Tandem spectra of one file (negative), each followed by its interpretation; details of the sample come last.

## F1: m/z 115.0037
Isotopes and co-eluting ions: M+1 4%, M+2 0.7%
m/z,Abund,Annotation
71.0138,100,C3H3O2- (CO2 lost)
115.0037,9,C4H3O4- precursor
Annotation: Likely formula C4H4O4 ([M-H]-, ion C4H3O4-). This scan alone may not settle the call. (p = 0.91). Retention time: 0.6 min. CE 40.
Chance of each structure for C4H4O4 [M-H]-: Fumaric acid, O=C(O)C=CC(=O)O: 0.37 | 2-oxooxetane-3-carboxylic acid, O=C(O)C1COC1=O: 0.08 | 3-hydroxy-4-oxobut-2-enoic acid, O=CC(O)=CC(=O)O: 0.05 | other: 0.50

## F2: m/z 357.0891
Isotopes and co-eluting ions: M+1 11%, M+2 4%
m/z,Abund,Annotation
78.9590,100,O3P- metaphosphate
96.9696,33,H2O4P- dihydrogen phosphate
357.0892,54,C11H22N2O7PS- precursor
Annotation: [M-H]- of C11H23N2O7PS, probably Phosphopantetheine, CC(C)(COP(=O)(O)O)C(O)C(=O)NCCC(=O)NCCS. (p = 0.77). Retention time: 2.6 min. CE 40.
Chance of each structure for C11H23N2O7PS [M-H]-: Phosphopantetheine, CC(C)(COP(=O)(O)O)C(O)C(=O)NCCC(=O)NCCS: 0.77 | other: 0.23

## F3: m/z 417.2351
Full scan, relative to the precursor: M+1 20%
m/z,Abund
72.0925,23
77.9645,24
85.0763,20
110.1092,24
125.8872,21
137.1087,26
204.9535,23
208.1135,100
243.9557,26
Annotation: The ion at 208.1135 would be the monomer if this is a proton-bound dimer. Tentative formulas, best first: C18H33N4O7- (40% of fragment height). Retention time: 3.0 min. CE 40.

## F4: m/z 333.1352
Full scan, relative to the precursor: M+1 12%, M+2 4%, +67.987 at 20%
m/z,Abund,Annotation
96.9601,69,HO4S-
265.1477,100,C12H25O4S- (CHNaO2 lost)
Annotation: Likely Dodecyl sulfate, CCCCCCCCCCCCOS(=O)(=O)O or a close isomer (C12H26O4S, [M-H+HCOONa]-). Class: Organic sulfuric acids and derivatives. Another ion of the same compound would help confirm this. (p = 0.74). Retention time: 8.8 min. CE 40.

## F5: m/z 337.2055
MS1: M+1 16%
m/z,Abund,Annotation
79.9573,6,
96.9601,66,HO4S-
337.2056,100,C16H33O5S- precursor
Annotation: Likely 2-tetradecoxyethyl hydrogen sulfate, CCCCCCCCCCCCCCOCCOS(=O)(=O)O or a close isomer (C16H34O5S, [M-H]-). Class: Organic sulfuric acids and derivatives. (p = 0.79). Retention time: 9.6 min. CE 40.
Chance of each structure for C16H34O5S [M-H]-: 2-tetradecoxyethyl hydrogen sulfate, CCCCCCCCCCCCCCOCCOS(=O)(=O)O: 0.79 | other: 0.21

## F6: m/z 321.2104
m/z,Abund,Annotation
78.9591,30,
96.9601,91,HO4S-
253.2172,94,C16H29O2- (H4O2S lost)
321.2095,100,C16H33O4S- precursor
Annotation: Likely Hexadecyl sulfate, CCCCCCCCCCCCCCCCOS(=O)(=O)O or a close isomer (C16H34O4S, [M-H]-). Class: Organic sulfuric acids and derivatives. (p = 0.73) The spectrum may be mixed. Retention time: 9.8 min. CE 40.
Chance of each structure for C16H34O4S [M-H]-: Hexadecyl sulfate, CCCCCCCCCCCCCCCCOS(=O)(=O)O: 0.35 | 2-hexyldecyl hydrogen sulfate, CCCCCCCCC(CCCCCC)COS(=O)(=O)O: 0.09 | 7-methylpentadecyl hydrogen sulfate, CCCCCCCCC(C)CCCCCCOS(=O)(=O)O: 0.08 | 8-methylpentadecyl hydrogen sulfate, CCCCCCCC(C)CCCCCCCOS(=O)(=O)O: 0.06 | hexadecan-8-yl hydrogen sulfate, CCCCCCCCC(CCCCCCC)OS(=O)(=O)O: 0.06 | other: 0.36

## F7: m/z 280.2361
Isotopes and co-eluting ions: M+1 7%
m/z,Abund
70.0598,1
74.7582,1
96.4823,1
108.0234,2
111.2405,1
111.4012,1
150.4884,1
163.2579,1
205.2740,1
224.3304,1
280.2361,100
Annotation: Ion formula probably C18H31O2-. The selected precursor is its M+1 isotope peak. Retention time: 10.4 min. CE 40.

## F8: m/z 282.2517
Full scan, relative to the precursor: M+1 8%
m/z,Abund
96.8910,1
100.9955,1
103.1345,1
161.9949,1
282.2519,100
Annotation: Ion formula probably C18H33O2-. The selected precursor is its M+1 isotope peak. Retention time: 10.4 min. CE 40.

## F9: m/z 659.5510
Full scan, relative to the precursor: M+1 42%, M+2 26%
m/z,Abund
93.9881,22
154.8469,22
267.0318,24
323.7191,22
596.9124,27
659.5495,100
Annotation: Likely inorganic or metal-containing ion. (p = 0.65). Retention time: 10.5 min. CE 40.

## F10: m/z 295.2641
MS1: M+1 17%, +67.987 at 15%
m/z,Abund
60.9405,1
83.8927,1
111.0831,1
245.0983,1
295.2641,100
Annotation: The ion is C19H35O2-. Retention time: 10.5 min. CE 40.

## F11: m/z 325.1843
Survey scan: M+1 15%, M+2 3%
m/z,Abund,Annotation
183.0122,39,C8H7O3S- (C10H22 lost)
184.0200,2,
197.0275,2,C9H9O3S- (C9H20 lost)
325.1842,100,C18H29O3S- precursor
Annotation: Tentatively 4-dodecan-6-ylbenzenesulfonic acid, CCCCCCC(CCCCC)c1ccc(S(=O)(=O)O)cc1 or a related isomer (C18H30O3S, [M-H]-). Class: Benzene and substituted derivatives. (p = 0.52). Retention time: 12.8 min. CE 40.
Chance of each structure for C18H30O3S [M-H]-: 4-dodecan-3-ylbenzenesulfonic acid, CCCCCCCCCC(CC)c1ccc(S(=O)(=O)O)cc1: 0.30 | 4-dodecan-2-ylbenzenesulfonic acid, CCCCCCCCCCC(C)c1ccc(S(=O)(=O)O)cc1: 0.09 | 4-dodecan-6-ylbenzenesulfonic acid, CCCCCCC(CCCCC)c1ccc(S(=O)(=O)O)cc1: 0.03 | 4-(4,6,8-trimethylnonan-3-yl)benzenesulfonic acid, CCC(c1ccc(S(=O)(=O)O)cc1)C(C)CC(C)CC(C)C: 0.03 | other: 0.55

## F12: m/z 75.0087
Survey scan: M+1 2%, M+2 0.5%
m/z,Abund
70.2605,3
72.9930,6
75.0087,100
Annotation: The ion is C2H3O3-. This scan alone may not settle the call. Retention time: 15.0 min. CE 40.

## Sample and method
Sample origin: Mus musculus
MS platform: Thermo Q Exactive HF hybrid Orbitrap
Run details: time: 2 days; material: brown adipose tissue; genotype: wild type; treatment: room temperature control 23 C; method: negative mode, BEH C18
Dataset: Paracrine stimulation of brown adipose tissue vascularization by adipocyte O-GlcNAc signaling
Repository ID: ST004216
